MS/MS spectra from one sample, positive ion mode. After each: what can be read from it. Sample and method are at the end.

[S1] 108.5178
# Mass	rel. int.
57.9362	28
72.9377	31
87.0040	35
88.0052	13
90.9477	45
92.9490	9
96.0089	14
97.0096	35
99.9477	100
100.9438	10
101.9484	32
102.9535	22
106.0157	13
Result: Reads as inorganic or metal-containing ion. A better scan would help confirm this. Eluted at 735 s.

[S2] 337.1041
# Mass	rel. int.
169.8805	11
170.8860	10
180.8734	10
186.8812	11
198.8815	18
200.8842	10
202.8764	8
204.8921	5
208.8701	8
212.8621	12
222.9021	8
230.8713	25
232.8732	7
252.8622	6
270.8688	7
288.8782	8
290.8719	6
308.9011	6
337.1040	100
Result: Best ion formula, uncertain: C18H18NaO5+. A better scan would help confirm this. Eluted at 734 s.

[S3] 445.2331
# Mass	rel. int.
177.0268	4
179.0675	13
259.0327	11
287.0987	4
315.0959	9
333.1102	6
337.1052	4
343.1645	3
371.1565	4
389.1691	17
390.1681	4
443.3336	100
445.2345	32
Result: Best ion formula, uncertain: C20H39NaO7P+. Much of the strong signal is not assigned to this ion. Eluted at 711 s.

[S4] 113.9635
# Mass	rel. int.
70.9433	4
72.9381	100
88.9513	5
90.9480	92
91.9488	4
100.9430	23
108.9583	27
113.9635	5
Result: Reads as inorganic or metal-containing ion. Eluted at 741 s.

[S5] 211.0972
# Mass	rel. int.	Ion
77.0409	5
84.9611	4
95.0500	14	C6H7O+
105.0350	100	C7H5O+ benzoyl
106.0366	7
149.0602	44	C9H9O2+ (loss of C2H6O2)
150.0642	4
197.0088	2
Result: [M+H]+ of C11H14O4, probably 2-(2-Hydroxyethoxy)ethyl benzoate, O=C(OCCOCCO)c1ccccc1. Class: Benzene and substituted derivatives. Eluted at 752 s.
Candidates for C11H14O4 [M+H]+, with the chance of each: 2-(2-Hydroxyethoxy)ethyl benzoate, O=C(OCCOCCO)c1ccccc1: 0.75; other: 0.25

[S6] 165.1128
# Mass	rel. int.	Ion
66.0346	6	C4H4N+ (loss of C4H9N3)
67.0297	4	C3H3N2+ (loss of C5H10N2)
79.0553	6	C6H7+ (loss of C2H6N4)
82.0660	7	C5H8N+ (loss of C3H5N3)
83.0613	46	C4H7N2+ (loss of C4H6N2)
95.0582	8
96.0677	7
105.0437	10	C6H5N2+ (loss of C2H8N2)
106.0638	7	C7H8N+ (loss of CH5N3)
107.0613	17	C6H7N2+ (loss of C2H6N2)
109.0759	13	C6H9N2+ (loss of C2H4N2)
120.0824	4
121.0866	6
122.0764	11
123.0575	6
123.0854	24
124.0865	100	C6H10N3+ (loss of C2H3N)
125.0832	11	C5H9N4+ (loss of C3H4)
125.1058	4	C7H13N2+ (loss of CN2)
136.0738	5
136.0924	5
147.0907	16
148.0876	54	C8H10N3+ (loss of NH3)
149.0900	12
150.0879	4
163.0993	27
163.1207	9
165.1115	16
Result: Best ion formula, uncertain: C8H13N4+. Eluted at 730 s.

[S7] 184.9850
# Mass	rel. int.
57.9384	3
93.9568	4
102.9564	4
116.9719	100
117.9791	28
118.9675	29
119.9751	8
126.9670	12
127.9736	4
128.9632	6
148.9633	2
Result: Reads as inorganic or metal-containing ion. Eluted at 662 s.

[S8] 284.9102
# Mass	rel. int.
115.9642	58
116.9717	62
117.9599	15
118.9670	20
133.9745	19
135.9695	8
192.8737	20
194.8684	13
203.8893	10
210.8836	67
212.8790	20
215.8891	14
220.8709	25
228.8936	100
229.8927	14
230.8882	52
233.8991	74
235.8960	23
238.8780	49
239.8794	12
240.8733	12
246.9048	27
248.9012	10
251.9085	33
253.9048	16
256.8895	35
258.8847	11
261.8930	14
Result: Reads as inorganic or metal-containing ion. Eluted at 675 s.

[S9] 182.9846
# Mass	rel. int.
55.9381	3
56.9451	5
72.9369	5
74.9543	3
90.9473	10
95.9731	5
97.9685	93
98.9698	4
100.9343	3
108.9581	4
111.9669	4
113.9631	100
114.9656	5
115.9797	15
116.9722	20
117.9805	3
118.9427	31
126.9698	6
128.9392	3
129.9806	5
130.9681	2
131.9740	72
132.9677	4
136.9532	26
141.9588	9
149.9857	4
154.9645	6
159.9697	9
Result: Reads as inorganic or metal-containing ion. Eluted at 744 s.

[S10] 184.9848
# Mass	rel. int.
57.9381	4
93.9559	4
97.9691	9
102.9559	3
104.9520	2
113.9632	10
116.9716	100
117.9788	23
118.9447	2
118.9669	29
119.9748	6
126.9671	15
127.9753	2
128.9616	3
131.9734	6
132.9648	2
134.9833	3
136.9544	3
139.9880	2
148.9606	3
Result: Reads as inorganic or metal-containing ion. Eluted at 734 s.

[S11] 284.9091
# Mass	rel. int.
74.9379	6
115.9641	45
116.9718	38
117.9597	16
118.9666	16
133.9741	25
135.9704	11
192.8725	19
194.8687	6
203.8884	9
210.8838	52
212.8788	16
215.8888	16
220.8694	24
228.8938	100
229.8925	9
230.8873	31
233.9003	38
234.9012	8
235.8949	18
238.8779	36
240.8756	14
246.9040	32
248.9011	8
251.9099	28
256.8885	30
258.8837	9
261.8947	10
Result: Reads as inorganic or metal-containing ion. Eluted at 712 s.

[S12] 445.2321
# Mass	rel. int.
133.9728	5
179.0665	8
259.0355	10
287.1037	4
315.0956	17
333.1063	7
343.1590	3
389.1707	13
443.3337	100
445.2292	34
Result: Best ion formula, uncertain: C20H39NaO7P+. Eluted at 646 s.

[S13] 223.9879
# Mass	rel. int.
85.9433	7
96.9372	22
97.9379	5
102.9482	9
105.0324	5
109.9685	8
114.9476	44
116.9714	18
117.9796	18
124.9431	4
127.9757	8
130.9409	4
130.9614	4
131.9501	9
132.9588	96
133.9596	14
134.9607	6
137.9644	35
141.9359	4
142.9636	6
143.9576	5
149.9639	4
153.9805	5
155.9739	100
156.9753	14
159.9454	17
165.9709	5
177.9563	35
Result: Reads as inorganic or metal-containing ion. Eluted at 729 s.

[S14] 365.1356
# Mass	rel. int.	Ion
105.0313	7	C5H6NaO+
163.0742	4
243.0996	12
363.2155	3
365.1344	100	precursor
Result: Best ion formula, uncertain: C20H22NaO5+. Eluted at 663 s.

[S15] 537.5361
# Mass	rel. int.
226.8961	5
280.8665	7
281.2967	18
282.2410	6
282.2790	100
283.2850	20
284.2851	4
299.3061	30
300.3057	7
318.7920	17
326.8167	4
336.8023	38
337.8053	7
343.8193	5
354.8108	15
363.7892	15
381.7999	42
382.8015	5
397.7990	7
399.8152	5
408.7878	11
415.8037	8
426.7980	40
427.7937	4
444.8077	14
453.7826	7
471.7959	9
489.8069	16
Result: [M+H]+ of C34H68N2O2; a weak lead is N-[2-(hexadecanoylamino)ethyl]hexadecanamide, CCCCCCCCCCCCCCCC(=O)NCCNC(=O)CCCCCCCCCCCCCCC or something close to it. Much of the strong signal is not assigned to this ion. Eluted at 681 s.

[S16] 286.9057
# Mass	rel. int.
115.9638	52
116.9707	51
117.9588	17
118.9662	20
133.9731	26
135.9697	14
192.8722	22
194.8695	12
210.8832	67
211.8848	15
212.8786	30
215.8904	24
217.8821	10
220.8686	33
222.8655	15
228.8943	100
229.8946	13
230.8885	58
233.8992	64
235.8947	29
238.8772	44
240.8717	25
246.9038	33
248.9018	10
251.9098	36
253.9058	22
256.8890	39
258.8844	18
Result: Reads as inorganic or metal-containing ion. Eluted at 684 s.

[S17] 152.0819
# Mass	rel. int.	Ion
81.0452	12	C4H5N2+ (loss of C3H5NO)
83.0620	20	C4H7N2+ (loss of C3H3NO)
92.0498	19	C6H6N+ (loss of CH4N2O)
93.0444	21	C5H5N2+ (loss of C2H5NO)
94.0650	15	C6H8N+ (loss of CH2N2O)
96.0807	22	C6H10N+ (loss of CN2O)
107.0646	11
108.0761	12
109.0759	56	C6H9N2+ (loss of HNCO)
110.0710	99	C5H8N3+ (loss of C2H2O)
111.0556	11	C5H7N2O+ (loss of C2H3N)
111.0915	20
122.0837	45
123.0905	14
124.0863	100	C6H10N3+ (loss of CO)
125.1083	39
135.0914	14
136.0996	35
Result: Likely formula C7H9N3O ([M+H]+, ion C7H10N3O+). Eluted at 728 s.
Candidates for C7H11N3O2 [M+H-H2O]+, with the chance of each: 1-Methyl-L-histidine, Cn1cnc(CC(N)C(=O)O)c1: 0.17; other: 0.83

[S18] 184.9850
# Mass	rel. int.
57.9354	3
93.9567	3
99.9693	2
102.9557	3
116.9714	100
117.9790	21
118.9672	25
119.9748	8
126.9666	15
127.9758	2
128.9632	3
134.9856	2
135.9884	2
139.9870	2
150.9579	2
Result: Reads as inorganic or metal-containing ion. Eluted at 695 s.

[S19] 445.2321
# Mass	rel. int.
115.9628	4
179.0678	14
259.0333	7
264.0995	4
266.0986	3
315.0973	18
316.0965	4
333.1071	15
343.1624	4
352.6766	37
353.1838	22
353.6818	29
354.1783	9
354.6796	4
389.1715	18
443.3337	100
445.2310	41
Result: Best ion formula, uncertain: C20H39NaO7P+. A better scan would help confirm this. Much of the strong signal is not assigned to this ion. Eluted at 680 s.

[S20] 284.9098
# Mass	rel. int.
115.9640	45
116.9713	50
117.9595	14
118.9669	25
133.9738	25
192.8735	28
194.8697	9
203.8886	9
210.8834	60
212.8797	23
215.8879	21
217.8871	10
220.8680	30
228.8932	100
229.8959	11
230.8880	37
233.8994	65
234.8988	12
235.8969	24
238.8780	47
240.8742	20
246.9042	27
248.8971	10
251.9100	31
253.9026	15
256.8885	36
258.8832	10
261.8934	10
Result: Reads as inorganic or metal-containing ion. Eluted at 643 s.

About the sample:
Organism or sample type: Homo sapiens
MS platform: maXis
Preparation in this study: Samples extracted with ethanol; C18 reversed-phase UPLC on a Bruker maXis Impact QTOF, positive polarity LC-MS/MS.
Method: C18 RP-UPLC maXis Impact positive mode
Material: oral cavity swab
Clinical group: healthy late preterm infant
